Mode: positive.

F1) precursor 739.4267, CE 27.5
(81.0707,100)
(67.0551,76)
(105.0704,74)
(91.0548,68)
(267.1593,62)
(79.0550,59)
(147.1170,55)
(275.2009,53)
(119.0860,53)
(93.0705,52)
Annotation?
Tentative composition C39H63O13+. Confidence 0.55.
Peak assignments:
m/z 67.0551 C5H7+
m/z 79.0550 C6H7+
m/z 81.0707 C6H9+
m/z 91.0548 C7H7+
m/z 93.0705 C7H9+
m/z 105.0704 C8H9+
m/z 119.0860 C9H11+
m/z 147.1170 C11H15+
m/z 267.1593 C15H23O4+
m/z 275.2009 C18H27O2+

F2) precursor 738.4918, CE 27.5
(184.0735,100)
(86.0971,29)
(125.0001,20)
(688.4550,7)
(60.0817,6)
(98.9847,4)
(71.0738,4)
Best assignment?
Ranked ion formulas (unconfirmed): C37H73NO11P+ (score 0.45, explains 70%). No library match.

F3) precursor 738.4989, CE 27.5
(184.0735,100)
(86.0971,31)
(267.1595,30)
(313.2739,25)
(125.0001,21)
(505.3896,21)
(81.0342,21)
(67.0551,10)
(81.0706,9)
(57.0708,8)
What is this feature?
By mass alone: 86.0971 C5H12N+. Formula: undetermined. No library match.

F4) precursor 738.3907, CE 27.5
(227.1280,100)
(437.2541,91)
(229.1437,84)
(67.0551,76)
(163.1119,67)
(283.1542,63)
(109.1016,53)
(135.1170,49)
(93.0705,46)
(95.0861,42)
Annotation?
Ranked ion formulas (unconfirmed): C34H60NO16+ (score 0.53, explains 80%). Top candidate: [M+NH4]+ of C34H56O16. If C34H60NO16+: fragments: 437.2541 C24H37O7+, 283.1542 C15H23O5+, 229.1437 C12H21O4+, 227.1280 C12H19O4+, 163.1119 C11H15O+, 135.1170 C10H15+, 109.1016 C8H13+, 95.0861 C7H11+, 93.0705 C7H9+, 67.0551 C5H7+. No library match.

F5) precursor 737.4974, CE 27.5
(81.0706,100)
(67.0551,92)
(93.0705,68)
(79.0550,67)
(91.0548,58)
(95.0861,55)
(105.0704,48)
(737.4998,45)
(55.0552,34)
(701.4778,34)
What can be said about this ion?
Losses from the precursor: 2 H2O to 701.4778. By mass alone: 105.0704 C8H9+, 95.0861 C7H11+, 93.0705 C7H9+, 91.0548 C7H7+. Possible markers: 91.0548 (benzyl or tropylium). Formula: undetermined. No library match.

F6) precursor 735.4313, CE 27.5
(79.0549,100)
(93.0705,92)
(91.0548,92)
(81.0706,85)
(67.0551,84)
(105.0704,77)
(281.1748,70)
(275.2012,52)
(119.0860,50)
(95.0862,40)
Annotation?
By mass alone: 119.0860 C9H11+, 105.0704 C8H9+, 95.0862 C7H11+, 93.0705 C7H9+, 91.0548 C7H7+. Possible markers: 91.0548 (benzyl or tropylium). Formula: undetermined. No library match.

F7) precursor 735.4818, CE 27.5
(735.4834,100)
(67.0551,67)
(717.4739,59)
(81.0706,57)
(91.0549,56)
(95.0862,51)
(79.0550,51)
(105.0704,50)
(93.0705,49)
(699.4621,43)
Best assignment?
Losses from the precursor: 2 H2O to 699.4621. By mass alone: 105.0704 C8H9+, 95.0862 C7H11+, 93.0705 C7H9+, 91.0549 C7H7+. Possible markers: 91.0549 (benzyl or tropylium). Formula: undetermined. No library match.

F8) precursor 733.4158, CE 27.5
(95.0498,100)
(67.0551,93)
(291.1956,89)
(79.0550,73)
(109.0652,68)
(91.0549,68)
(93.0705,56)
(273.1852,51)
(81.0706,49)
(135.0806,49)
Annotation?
By mass alone: 135.0806 C9H11O+, 109.0652 C7H9O+, 95.0498 C6H7O+, 93.0705 C7H9+. Formula: undetermined. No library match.

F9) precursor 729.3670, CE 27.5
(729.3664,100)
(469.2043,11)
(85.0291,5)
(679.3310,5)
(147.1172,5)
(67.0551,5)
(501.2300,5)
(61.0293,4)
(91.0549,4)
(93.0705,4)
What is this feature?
By mass alone: 147.1172 C11H15+, 93.0705 C7H9+, 91.0549 C7H7+, 85.0291 C4H5O2+. Possible markers: 91.0549 (benzyl or tropylium). Ranked ion formulas (unconfirmed): C34H58NaO15+ (score 0.29, explains 68%). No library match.

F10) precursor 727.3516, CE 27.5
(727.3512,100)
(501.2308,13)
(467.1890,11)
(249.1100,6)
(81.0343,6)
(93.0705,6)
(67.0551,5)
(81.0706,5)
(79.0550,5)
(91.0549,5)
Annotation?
By mass alone: 93.0705 C7H9+, 91.0549 C7H7+. Possible markers: 91.0549 (benzyl or tropylium). Formula: undetermined. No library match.

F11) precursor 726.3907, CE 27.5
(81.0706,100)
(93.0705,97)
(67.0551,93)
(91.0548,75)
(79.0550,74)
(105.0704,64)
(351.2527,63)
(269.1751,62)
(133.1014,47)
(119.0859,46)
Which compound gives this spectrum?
Tentative composition C33H60NO16+. Confidence 0.56.
Peak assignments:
m/z 67.0551 C5H7+
m/z 79.0550 C6H7+
m/z 81.0706 C6H9+
m/z 91.0548 C7H7+
m/z 93.0705 C7H9+
m/z 105.0704 C8H9+
m/z 119.0859 C9H11+
m/z 133.1014 C10H13+
m/z 269.1751 C15H25O4+
m/z 351.2527 C21H35O4+

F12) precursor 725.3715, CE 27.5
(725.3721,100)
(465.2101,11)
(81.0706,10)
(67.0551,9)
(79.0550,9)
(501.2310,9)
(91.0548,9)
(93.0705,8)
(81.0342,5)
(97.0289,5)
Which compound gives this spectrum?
By mass alone: 97.0289 C5H5O2+, 93.0705 C7H9+, 91.0548 C7H7+. Possible markers: 91.0548 (benzyl or tropylium). Formula: undetermined. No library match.

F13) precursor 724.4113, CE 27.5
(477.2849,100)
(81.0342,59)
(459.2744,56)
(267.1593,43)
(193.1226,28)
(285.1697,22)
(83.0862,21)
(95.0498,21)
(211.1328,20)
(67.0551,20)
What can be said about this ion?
By mass alone: 95.0498 C6H7O+. Formula: undetermined. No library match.

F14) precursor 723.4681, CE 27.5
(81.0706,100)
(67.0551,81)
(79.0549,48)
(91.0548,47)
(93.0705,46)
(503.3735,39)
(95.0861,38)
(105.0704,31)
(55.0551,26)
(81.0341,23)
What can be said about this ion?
Tentative composition C40H67O11+. Confidence 0.56.
Peak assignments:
m/z 55.0551 C4H7+
m/z 67.0551 C5H7+
m/z 79.0549 C6H7+
m/z 81.0341 C5H5O+
m/z 81.0706 C6H9+
m/z 91.0548 C7H7+
m/z 93.0705 C7H9+
m/z 95.0861 C7H11+
m/z 105.0704 C8H9+
m/z 503.3735 C31H51O5+

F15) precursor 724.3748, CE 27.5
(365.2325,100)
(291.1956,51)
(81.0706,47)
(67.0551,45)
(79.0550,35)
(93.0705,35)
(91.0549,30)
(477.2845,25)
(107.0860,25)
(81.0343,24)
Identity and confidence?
Ion C33H58NO16+, likely [M+NH4]+ of C33H54O16; structure open. Confidence 0.75.
Peak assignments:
m/z 67.0551 C5H7+
m/z 79.0550 C6H7+
m/z 81.0343 C5H5O+
m/z 81.0706 C6H9+
m/z 91.0549 C7H7+
m/z 93.0705 C7H9+
m/z 107.0860 C8H11+
m/z 291.1956 C18H27O3+
m/z 365.2325 C21H33O5+

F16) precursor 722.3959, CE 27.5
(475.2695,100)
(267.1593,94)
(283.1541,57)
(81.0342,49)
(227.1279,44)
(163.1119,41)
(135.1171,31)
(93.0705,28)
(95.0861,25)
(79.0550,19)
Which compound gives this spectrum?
Tentative composition C34H60NO15+. Confidence 0.63.
Peak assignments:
m/z 79.0550 C6H7+
m/z 81.0342 C5H5O+
m/z 93.0705 C7H9+
m/z 95.0861 C7H11+
m/z 135.1171 C10H15+
m/z 163.1119 C11H15O+
m/z 227.1279 C12H19O4+
m/z 267.1593 C15H23O4+
m/z 283.1541 C15H23O5+

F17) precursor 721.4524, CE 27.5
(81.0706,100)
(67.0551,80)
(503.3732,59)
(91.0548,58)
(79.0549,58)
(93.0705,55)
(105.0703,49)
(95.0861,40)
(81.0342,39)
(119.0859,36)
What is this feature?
Tentative composition C40H65O11+. Confidence 0.56.
Peak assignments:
m/z 67.0551 C5H7+
m/z 79.0549 C6H7+
m/z 81.0342 C5H5O+
m/z 81.0706 C6H9+
m/z 91.0548 C7H7+
m/z 93.0705 C7H9+
m/z 95.0861 C7H11+
m/z 105.0703 C8H9+
m/z 119.0859 C9H11+
m/z 503.3732 C31H51O5+

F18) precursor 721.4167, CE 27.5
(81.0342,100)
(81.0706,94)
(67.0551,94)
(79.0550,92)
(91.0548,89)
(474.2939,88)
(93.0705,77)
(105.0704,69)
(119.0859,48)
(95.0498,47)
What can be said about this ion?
Ion C39H61O12+, likely [M+H]+ of C39H60O12; structure open. Confidence 0.73.
Peak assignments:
m/z 67.0551 C5H7+
m/z 79.0550 C6H7+
m/z 81.0342 C5H5O+
m/z 81.0706 C6H9+
m/z 91.0548 C7H7+
m/z 93.0705 C7H9+
m/z 95.0498 C6H7O+
m/z 105.0704 C8H9+
m/z 119.0859 C9H11+

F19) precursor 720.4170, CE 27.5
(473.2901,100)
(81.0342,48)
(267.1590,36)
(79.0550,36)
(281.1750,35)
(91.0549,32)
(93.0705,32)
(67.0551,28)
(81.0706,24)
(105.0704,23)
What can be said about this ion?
Tentative composition C35H62NO14+. Confidence 0.81.
Peak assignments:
m/z 67.0551 C5H7+
m/z 79.0550 C6H7+
m/z 81.0342 C5H5O+
m/z 81.0706 C6H9+
m/z 91.0549 C7H7+
m/z 93.0705 C7H9+
m/z 105.0704 C8H9+
m/z 267.1590 C15H23O4+
m/z 281.1750 C16H25O4+

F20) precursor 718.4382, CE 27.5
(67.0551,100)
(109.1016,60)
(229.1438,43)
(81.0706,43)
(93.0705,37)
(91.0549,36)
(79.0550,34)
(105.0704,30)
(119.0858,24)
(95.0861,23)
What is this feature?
Ion C36H64NO13+, likely [M+NH4]+ of C36H60O13; structure open. Confidence 0.76.
Peak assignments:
m/z 67.0551 C5H7+
m/z 79.0550 C6H7+
m/z 81.0706 C6H9+
m/z 91.0549 C7H7+
m/z 93.0705 C7H9+
m/z 95.0861 C7H11+
m/z 105.0704 C8H9+
m/z 109.1016 C8H13+
m/z 119.0858 C9H11+
m/z 229.1438 C12H21O4+

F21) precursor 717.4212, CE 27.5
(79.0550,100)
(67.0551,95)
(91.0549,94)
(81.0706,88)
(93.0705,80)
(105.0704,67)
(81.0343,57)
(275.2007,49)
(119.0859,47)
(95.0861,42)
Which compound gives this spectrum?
By mass alone: 119.0859 C9H11+, 105.0704 C8H9+, 95.0861 C7H11+, 93.0705 C7H9+. Formula: undetermined. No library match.

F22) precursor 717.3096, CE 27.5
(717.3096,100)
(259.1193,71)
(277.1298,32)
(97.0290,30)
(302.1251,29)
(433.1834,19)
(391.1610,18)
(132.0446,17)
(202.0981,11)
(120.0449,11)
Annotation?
By mass alone: 97.0290 C5H5O2+. Formula: undetermined. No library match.

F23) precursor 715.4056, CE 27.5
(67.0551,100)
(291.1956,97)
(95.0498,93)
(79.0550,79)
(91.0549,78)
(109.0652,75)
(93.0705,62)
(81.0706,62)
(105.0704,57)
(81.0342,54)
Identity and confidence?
By mass alone: 109.0652 C7H9O+, 105.0704 C8H9+, 95.0498 C6H7O+, 93.0705 C7H9+, 91.0549 C7H7+. Possible markers: 91.0549 (benzyl or tropylium). Formula: undetermined. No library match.

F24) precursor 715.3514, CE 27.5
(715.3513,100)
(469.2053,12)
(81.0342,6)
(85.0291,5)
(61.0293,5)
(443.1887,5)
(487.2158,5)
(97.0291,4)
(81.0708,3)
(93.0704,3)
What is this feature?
Tentative composition C33H56NaO15+. Confidence 0.59.
Peak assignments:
m/z 61.0293 C2H5O2+
m/z 81.0342 C5H5O+
m/z 81.0708 C6H9+
m/z 85.0291 C4H5O2+
m/z 93.0704 C7H9+
m/z 97.0291 C5H5O2+
m/z 443.1887 C19H32NaO10+
m/z 469.2053 C21H34NaO10+
m/z 487.2158 C21H36NaO11+
m/z 715.3513 C33H56NaO15+ precursor

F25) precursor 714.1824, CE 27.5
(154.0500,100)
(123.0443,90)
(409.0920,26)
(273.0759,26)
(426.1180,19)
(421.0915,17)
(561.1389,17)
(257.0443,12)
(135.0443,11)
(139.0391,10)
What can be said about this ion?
Ranked ion formulas (unconfirmed): C37H32NO14+ (score 0.58, explains 100%). If C37H32NO14+: fragments: 561.1389 C30H25O11+, 426.1180 C22H20NO8+, 421.0915 C23H17O8+, 409.0920 C22H17O8+, 273.0759 C15H13O5+, 257.0443 C14H9O5+, 154.0500 C7H8NO3+, 139.0391 C7H7O3+, 135.0443 C8H7O2+, 123.0443 C7H7O2+. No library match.

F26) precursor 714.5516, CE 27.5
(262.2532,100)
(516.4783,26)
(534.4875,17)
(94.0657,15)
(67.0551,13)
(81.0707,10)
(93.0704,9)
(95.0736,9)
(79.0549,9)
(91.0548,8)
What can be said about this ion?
Tentatively the lipid HexCer 34:2;O3 (C40H75NO9, [M+H]+). Confidence 0.61.
Peak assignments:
m/z 67.0551 C5H7+
m/z 79.0549 C6H7+
m/z 81.0707 C6H9+
m/z 91.0548 C7H7+
m/z 93.0704 C7H9+
m/z 94.0657 C6H8N+
m/z 262.2532 C18H32N+
m/z 516.4783 C34H62NO2+
m/z 534.4875 C34H64NO3+

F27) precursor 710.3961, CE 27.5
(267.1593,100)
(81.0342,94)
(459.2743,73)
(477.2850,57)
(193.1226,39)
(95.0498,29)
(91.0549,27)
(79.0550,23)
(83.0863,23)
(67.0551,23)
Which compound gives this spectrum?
By mass alone: 95.0498 C6H7O+, 91.0549 C7H7+. Possible markers: 91.0549 (benzyl or tropylium). Formula: undetermined. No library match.

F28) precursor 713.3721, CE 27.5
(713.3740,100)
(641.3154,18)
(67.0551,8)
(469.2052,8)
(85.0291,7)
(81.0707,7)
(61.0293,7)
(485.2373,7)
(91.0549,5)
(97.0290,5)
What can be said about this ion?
Ion C34H58NaO14+, likely [M+Na]+ of C34H58O14; structure open. Confidence 0.75.
Peak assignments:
m/z 61.0293 C2H5O2+
m/z 67.0551 C5H7+
m/z 81.0707 C6H9+
m/z 85.0291 C4H5O2+
m/z 91.0549 C7H7+
m/z 97.0290 C5H5O2+
m/z 469.2052 C21H34NaO10+
m/z 641.3154 C30H50NaO13+
m/z 713.3740 C34H58NaO14+ precursor

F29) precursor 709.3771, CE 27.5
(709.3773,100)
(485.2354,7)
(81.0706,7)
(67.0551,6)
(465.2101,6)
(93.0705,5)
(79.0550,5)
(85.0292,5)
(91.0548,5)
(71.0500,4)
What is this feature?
Tentative composition C35H58NaO13+. Confidence 0.57.
Peak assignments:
m/z 67.0551 C5H7+
m/z 71.0500 C4H7O+
m/z 79.0550 C6H7+
m/z 81.0706 C6H9+
m/z 85.0292 C4H5O2+
m/z 91.0548 C7H7+
m/z 93.0705 C7H9+
m/z 465.2101 C22H34NaO9+
m/z 485.2354 C22H38NaO10+
m/z 709.3773 C35H58NaO13+ precursor

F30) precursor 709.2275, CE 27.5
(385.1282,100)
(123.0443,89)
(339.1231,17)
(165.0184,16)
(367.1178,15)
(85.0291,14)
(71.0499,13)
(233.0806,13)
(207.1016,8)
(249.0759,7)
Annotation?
Ranked ion formulas (unconfirmed): C40H37O12+ (score 0.52, explains 86%). Top candidate: [M+H]+ of C40H36O12. If C40H37O12+: fragment formulas: 385.1282 C21H21O7+, 367.1178 C21H19O6+, 339.1231 C20H19O5+, 249.0759 C13H13O5+, 233.0806 C13H13O4+, 207.1016 C12H15O3+, 165.0184 C8H5O4+, 123.0443 C7H7O2+, 85.0291 C4H5O2+, 71.0499 C4H7O+. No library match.

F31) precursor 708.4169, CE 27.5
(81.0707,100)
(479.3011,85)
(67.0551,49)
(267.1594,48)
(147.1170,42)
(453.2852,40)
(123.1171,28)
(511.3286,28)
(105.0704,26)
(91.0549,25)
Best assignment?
Ion C34H62NO14+, likely [M+NH4]+ of C34H58O14; structure open. Confidence 0.84.
Peak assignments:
m/z 67.0551 C5H7+
m/z 81.0707 C6H9+
m/z 91.0549 C7H7+
m/z 105.0704 C8H9+
m/z 123.1171 C9H15+
m/z 147.1170 C11H15+
m/z 267.1594 C15H23O4+
m/z 453.2852 C25H41O7+
m/z 511.3286 C28H47O8+

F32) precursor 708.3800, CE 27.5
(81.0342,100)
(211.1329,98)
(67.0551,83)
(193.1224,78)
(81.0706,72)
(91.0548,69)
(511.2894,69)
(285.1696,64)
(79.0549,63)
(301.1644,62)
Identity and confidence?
Ion C33H58NO15+, likely [M+NH4]+ of C33H54O15; structure open. Confidence 0.88.
Peak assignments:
m/z 67.0551 C5H7+
m/z 79.0549 C6H7+
m/z 81.0342 C5H5O+
m/z 81.0706 C6H9+
m/z 91.0548 C7H7+
m/z 193.1224 C12H17O2+
m/z 211.1329 C12H19O3+
m/z 285.1696 C15H25O5+
m/z 301.1644 C15H25O6+
m/z 511.2894 C27H43O9+

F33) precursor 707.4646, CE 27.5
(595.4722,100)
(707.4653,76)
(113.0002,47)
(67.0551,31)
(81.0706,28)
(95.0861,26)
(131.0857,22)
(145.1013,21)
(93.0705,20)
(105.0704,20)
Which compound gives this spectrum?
By mass alone: 145.1013 C11H13+, 131.0857 C10H11+, 105.0704 C8H9+, 95.0861 C7H11+, 93.0705 C7H9+. Formula: undetermined. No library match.

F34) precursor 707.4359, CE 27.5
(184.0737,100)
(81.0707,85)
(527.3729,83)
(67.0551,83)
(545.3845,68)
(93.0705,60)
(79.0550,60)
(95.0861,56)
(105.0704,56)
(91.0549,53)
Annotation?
Losses from the precursor: C6H10O5 to 545.3845, C6H12O6 to 527.3729. By mass alone: 105.0704 C8H9+, 95.0861 C7H11+, 93.0705 C7H9+, 91.0549 C7H7+. Possible markers: 91.0549 (benzyl or tropylium). Formula: undetermined. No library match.

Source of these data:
Study organism: Saraca dives
Acquired on: Q Exactive
Project: Reference metabolome of Saraca dives, several tissues, redundant spectra removed
